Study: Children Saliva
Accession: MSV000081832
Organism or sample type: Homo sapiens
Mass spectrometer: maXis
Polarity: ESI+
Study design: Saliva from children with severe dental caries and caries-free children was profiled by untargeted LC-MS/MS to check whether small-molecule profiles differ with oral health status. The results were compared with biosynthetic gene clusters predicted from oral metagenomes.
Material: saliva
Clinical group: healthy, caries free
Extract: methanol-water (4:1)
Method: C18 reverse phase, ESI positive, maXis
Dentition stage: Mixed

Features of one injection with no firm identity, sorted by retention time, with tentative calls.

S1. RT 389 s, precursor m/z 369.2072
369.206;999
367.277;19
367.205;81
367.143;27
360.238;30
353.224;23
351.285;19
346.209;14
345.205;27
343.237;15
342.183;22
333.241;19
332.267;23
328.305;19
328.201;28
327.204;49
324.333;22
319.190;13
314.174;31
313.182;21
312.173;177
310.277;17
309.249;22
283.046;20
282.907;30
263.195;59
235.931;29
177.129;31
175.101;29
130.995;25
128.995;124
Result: Best ion formula, uncertain: C18H34NaO4S+. This ion alone may not settle the call.

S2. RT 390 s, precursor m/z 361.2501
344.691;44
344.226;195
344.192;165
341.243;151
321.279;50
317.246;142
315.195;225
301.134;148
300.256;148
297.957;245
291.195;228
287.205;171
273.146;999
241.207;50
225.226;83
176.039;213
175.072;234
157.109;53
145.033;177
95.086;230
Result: Best ion formula, uncertain: C21H33N2O3+. Much of the strong signal is not assigned to this ion.

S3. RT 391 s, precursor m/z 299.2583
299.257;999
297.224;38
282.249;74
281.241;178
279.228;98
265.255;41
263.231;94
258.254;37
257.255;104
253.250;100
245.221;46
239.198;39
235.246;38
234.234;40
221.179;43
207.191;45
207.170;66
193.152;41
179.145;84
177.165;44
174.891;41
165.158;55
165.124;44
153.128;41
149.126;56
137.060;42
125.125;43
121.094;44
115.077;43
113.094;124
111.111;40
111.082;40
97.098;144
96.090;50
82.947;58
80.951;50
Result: Best ion formula, uncertain: C18H35O3+.

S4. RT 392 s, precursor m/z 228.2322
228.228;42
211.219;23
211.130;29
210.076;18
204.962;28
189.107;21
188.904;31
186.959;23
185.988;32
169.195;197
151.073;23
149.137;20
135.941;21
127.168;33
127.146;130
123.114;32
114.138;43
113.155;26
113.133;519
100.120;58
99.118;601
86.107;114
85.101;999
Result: Ion formula C14H30NO+; adduct and structure open. This scan alone may not settle the call. Confidence 0.95.
Peak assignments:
85.101: C6H13+
99.118: C7H15+
113.133: C8H17+
169.195: C12H25+

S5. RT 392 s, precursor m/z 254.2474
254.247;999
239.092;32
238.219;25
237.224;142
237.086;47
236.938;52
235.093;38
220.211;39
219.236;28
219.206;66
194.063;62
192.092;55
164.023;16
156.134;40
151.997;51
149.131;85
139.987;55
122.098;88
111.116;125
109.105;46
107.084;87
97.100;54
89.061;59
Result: Best ion formula, uncertain: C16H32NO+.

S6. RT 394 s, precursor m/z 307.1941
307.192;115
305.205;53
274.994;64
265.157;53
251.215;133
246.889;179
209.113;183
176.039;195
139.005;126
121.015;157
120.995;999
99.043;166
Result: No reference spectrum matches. Ranked ion formulas (unconfirmed): C15H31O4S+ (39% of fragment height).

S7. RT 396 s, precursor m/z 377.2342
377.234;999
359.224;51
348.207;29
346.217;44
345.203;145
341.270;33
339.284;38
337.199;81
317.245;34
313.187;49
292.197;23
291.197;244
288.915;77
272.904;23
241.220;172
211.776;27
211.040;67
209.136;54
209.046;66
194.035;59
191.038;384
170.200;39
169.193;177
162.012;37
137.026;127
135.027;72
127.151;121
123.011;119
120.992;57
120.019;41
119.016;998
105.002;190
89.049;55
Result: Best ion formula, uncertain: C19H37O5S+. This scan alone may not settle the call. Confidence 0.69.
Peak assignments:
119.016: C4H7O2S+
123.011: C3H7O3S+
135.027: C8H7S+
137.026: C4H9O3S+
191.038: C7H11O4S+
209.046: C7H13O5S+
359.224: C19H35O4S+
377.234: C19H37O5S+ precursor

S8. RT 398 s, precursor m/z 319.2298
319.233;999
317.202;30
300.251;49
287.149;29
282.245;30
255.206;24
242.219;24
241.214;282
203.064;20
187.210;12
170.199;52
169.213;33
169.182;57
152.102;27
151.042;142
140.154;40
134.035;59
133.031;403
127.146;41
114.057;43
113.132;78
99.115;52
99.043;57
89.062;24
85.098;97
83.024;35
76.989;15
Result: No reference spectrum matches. No confident formula. Low-mass fragments fit 113.132 C8H17+, 83.024 C3H3N2O+.

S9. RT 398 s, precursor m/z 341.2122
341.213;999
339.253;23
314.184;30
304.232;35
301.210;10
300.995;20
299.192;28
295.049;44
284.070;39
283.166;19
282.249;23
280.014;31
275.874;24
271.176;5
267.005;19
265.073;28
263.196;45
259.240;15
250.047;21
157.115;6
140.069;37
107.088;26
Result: Best ion formula, uncertain: C22H29O3+. This scan alone may not settle the call.

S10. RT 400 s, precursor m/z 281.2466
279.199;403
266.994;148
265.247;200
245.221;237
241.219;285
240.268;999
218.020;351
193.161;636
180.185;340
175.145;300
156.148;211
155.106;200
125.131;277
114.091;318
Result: Ion formula C18H33O2+; adduct and structure open. This scan alone may not settle the call.

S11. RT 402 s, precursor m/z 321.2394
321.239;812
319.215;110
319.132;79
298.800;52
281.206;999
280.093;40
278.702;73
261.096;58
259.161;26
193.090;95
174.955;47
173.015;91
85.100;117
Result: Best ion formula, uncertain: C18H34NaO3+. This ion alone may not settle the call. Much of the strong signal is not assigned to this ion.

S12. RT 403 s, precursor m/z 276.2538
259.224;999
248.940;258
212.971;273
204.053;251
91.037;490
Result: Best ion formula, uncertain: C15H34NO3+. This scan alone may not settle the call.

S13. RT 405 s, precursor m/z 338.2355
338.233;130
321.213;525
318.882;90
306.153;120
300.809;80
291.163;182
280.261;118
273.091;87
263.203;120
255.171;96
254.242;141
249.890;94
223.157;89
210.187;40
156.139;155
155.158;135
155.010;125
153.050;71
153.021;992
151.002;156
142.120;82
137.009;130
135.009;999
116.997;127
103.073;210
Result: Best ion formula, uncertain: C16H36NO4S+. This scan alone may not settle the call.

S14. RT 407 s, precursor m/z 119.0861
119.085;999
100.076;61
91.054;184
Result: Best ion formula, uncertain: C9H11+. Confidence 0.63.
Peak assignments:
91.054: C7H7+
119.085: C9H11+ precursor

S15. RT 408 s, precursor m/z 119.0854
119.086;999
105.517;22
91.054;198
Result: Ion formula C9H11+; adduct and structure open. This scan alone may not settle the call. Confidence 0.91.
Peak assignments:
91.054: C7H7+
119.086: C9H11+ precursor

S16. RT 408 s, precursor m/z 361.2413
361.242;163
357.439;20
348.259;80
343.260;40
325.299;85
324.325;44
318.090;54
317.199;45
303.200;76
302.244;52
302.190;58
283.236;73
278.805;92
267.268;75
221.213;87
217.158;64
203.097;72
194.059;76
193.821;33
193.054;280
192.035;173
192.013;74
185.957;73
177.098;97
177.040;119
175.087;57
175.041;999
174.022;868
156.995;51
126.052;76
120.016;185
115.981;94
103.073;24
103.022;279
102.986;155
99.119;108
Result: Best ion formula, uncertain: C19H37O4S+.
